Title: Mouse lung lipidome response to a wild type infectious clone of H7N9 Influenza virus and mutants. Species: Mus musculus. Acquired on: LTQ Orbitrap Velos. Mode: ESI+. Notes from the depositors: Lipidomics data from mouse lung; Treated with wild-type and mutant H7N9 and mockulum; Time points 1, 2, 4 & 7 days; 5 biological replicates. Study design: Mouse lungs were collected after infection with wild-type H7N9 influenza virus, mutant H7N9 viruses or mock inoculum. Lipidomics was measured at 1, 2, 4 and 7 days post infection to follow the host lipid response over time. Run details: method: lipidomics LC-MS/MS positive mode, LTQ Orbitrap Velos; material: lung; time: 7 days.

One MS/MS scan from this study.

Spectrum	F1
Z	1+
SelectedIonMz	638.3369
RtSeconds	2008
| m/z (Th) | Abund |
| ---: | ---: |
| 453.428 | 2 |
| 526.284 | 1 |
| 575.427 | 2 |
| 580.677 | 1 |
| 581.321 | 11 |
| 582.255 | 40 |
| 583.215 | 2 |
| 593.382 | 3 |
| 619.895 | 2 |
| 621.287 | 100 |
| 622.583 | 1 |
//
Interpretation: Ion formula probably C33H54NO7P2+. Another ion of the same compound would help confirm this. Some main peaks are unassigned, so the spectrum may be mixed.
